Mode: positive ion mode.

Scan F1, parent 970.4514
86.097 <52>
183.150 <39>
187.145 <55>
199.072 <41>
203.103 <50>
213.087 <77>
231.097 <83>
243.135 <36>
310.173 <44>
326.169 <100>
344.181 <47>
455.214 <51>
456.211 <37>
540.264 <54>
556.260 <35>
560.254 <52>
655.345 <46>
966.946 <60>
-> Small ions: 86.097 C5H12N+. Eluted at 201 s.

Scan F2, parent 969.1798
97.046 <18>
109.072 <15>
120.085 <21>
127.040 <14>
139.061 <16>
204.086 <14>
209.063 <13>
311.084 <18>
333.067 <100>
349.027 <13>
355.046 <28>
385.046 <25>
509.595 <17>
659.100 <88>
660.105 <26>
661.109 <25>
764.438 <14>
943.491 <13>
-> Tentative composition C40H41O28+. Eluted at 235 s.
Peak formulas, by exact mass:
  127.040 C6H7O3+
  139.061 C4H11O5+
  333.067 C9H17O13+
  355.046 C18H11O8+
  385.046 C8H17O17+

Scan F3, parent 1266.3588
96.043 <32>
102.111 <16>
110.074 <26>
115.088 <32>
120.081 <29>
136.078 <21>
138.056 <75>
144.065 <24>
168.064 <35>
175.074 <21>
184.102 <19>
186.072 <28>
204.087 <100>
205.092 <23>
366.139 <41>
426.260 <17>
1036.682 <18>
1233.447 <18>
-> Small ions: 115.088 C5H11N2O+. Eluted at 269 s.

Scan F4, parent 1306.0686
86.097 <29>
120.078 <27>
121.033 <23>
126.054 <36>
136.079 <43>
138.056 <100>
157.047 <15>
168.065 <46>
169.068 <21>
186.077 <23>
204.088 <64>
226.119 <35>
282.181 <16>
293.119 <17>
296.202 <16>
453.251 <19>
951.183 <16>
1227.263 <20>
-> Small ions: 86.097 C5H12N+. Eluted at 272 s.

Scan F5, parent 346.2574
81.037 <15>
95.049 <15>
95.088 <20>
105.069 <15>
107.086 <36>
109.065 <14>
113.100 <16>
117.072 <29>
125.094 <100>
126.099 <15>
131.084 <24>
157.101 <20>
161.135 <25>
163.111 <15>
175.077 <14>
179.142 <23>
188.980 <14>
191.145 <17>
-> Small ions: 107.086 C8H11+. Eluted at 357 s.

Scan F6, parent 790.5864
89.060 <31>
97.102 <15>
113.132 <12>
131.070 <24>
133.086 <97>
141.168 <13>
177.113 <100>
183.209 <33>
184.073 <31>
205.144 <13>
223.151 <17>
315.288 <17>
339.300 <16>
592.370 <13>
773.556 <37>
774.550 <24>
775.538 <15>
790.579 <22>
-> Mass differences fit NH3 to 773.556. Small ions: 113.132 C8H17+, 97.102 C7H13+, 89.060 C4H9O2+. Eluted at 442 s.

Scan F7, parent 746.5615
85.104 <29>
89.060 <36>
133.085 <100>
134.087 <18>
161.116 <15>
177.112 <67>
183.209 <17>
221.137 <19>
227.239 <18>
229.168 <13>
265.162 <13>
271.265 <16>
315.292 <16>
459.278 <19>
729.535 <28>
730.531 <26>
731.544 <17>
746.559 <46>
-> Tentative composition C37H80NO13+. Eluted at 443 s.
Peak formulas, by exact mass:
  89.060 C4H9O2+
  133.085 C6H13O3+
  177.112 C8H17O4+
  183.209 C13H27+
  221.137 C10H21O5+
  227.239 C15H31O+
  265.162 C19H21O+
  271.265 C17H35O2+
  315.292 C19H39O3+
  459.278 C20H43O11+
  729.535 C37H77O13+
  730.531 C36H76NO13+
  746.559 C37H80NO13+ (precursor)

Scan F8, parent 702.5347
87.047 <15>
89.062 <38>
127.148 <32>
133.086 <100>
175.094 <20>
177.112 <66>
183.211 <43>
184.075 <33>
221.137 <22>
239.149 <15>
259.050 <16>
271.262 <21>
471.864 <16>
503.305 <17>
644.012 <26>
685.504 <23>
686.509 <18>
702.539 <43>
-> Mass differences fit NH3 to 685.504. Small ions: 127.148 C9H19+. Eluted at 443 s.

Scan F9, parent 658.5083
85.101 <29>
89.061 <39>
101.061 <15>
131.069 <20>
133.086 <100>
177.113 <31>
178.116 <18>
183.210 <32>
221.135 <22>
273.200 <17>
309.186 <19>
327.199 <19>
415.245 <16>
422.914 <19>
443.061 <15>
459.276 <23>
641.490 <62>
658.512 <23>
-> Tentative composition C33H72NO11+. Eluted at 444 s.
Peak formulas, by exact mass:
  85.101 C6H13+
  89.061 C4H9O2+
  101.061 C5H9O2+
  131.069 C6H11O3+
  133.086 C6H13O3+
  177.113 C8H17O4+
  183.210 C13H27+
  221.135 C17H17+
  309.186 C21H25O2+
  459.276 C20H43O11+
  641.490 C33H69O11+
  658.512 C33H72NO11+ (precursor)
Structure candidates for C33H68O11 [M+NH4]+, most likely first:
  C13-Alcohol-10-ethoxylate, CCCCCCCCCCCCCOCCOCCOCCOCCOCCOCCOCCOCCOCCOCCO: 32%
  not listed: 68%

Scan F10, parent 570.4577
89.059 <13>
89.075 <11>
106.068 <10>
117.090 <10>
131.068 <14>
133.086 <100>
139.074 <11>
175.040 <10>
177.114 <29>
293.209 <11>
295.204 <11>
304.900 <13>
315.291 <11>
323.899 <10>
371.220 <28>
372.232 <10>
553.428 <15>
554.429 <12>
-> Tentative composition C29H64NO9+. Likely class: Organooxygen compounds. This scan alone may not settle the call. Eluted at 446 s.
Peak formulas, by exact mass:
  89.059 C4H9O2+
  117.090 C6H13O2+
  133.086 C6H13O3+
  139.074 C8H11O2+
  293.209 C18H29O3+
  295.204 C21H27O+
  553.428 C29H61O9+
  554.429 C28H60NO9+

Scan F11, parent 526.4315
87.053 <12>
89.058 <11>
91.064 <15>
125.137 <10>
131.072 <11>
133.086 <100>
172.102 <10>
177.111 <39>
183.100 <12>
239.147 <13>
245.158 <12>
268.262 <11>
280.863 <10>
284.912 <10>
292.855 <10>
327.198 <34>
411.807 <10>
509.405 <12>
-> C27H60NO8+; most likely C27H56O8 as [M+NH4]+. No structure assigned. Likely class: Organooxygen compounds. This scan alone may not settle the call. Eluted at 447 s.
Peak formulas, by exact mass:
  239.147 C10H23O6+
  268.262 C17H34NO+
  509.405 C27H57O8+
Structure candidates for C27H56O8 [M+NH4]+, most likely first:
  CCCCCCCCCCCCCOCCOCCOCCOCCOCCOCCOCCO: 14%
  CCCCCCCCCCCC(C)OCCOCCOCCOCCOCCOCCOCCO (in silico): 8%
  not listed: 78%

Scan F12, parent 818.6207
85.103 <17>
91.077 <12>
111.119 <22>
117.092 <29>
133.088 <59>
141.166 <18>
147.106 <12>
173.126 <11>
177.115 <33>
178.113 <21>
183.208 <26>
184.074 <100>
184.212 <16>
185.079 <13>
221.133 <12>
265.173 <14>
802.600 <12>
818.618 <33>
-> Small ions: 111.119 C8H15+, 91.077 C4H11O2+, 85.103 C6H13+. Eluted at 479 s.

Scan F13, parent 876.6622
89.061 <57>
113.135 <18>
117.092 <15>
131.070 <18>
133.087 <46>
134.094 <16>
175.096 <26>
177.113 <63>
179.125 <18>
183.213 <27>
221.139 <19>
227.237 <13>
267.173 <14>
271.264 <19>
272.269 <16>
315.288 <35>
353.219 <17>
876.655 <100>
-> Small ions: 89.061 C4H9O2+. Eluted at 491 s.

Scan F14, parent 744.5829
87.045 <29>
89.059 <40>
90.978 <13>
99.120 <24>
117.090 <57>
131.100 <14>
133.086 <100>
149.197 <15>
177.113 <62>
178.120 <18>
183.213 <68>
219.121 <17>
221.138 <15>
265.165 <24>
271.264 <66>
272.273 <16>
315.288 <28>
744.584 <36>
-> C38H82NO12+; most likely C38H78O12 as [M+NH4]+. No structure assigned. Eluted at 497 s.
Peak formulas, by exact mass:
  87.045 C4H7O2+
  89.059 C4H9O2+
  117.090 C6H13O2+
  133.086 C6H13O3+
  177.113 C8H17O4+
  219.121 C10H19O5+
  221.138 C10H21O5+
  265.165 C12H25O6+
  271.264 C17H35O2+
  315.288 C19H39O3+
  744.584 C38H82NO12+ (precursor)
Structure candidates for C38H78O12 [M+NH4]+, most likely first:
  CCCCCCCCCCCCCCCCOCCOCCOCCOCCOCCOCCOCCOCCOCCOCCOCCO: 46%
  CCCCCCCCOCCOCCOCCOCCOCCOCCOCCOCCOCCOCCOCCOCCCCCCCC: 4%
  not listed: 50%

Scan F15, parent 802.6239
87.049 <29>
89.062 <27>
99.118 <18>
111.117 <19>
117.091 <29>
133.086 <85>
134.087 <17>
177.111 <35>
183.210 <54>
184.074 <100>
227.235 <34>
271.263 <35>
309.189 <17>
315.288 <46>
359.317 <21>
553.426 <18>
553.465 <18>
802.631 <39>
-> Small ions: 111.117 C8H15+, 99.118 C7H15+. Eluted at 509 s.

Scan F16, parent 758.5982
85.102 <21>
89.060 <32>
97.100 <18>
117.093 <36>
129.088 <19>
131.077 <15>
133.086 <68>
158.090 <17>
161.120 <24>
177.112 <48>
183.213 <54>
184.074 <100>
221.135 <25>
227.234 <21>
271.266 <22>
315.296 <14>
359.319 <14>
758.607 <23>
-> Small ions: 117.093 C6H13O2+, 97.100 C7H13+, 89.060 C4H9O2+, 85.102 C6H13+. Eluted at 513 s.

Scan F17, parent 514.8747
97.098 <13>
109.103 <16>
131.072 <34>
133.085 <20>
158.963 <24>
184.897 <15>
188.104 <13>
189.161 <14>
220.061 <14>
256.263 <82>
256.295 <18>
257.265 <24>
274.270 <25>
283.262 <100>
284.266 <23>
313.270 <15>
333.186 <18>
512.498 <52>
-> Small ions: 109.103 C8H13+. Eluted at 528 s.

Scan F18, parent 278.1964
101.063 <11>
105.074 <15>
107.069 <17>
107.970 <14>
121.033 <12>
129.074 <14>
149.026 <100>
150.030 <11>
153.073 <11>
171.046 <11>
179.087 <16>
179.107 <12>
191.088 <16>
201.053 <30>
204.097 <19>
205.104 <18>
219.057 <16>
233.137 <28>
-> Mass differences fit C2H7N to 233.137. Small ions: 107.069 C4H11O3+. Ranked ion formulas (unconfirmed): C17H28NS+, score 0.24. Eluted at 641 s.

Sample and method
Source: Homo sapiens
Instrument: maXis
Sample: method: RPLC positive mode, maXis impact HD; material: breast milk
Dataset: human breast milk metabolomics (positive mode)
Tags: breast milk, prenatal, drugs
Repository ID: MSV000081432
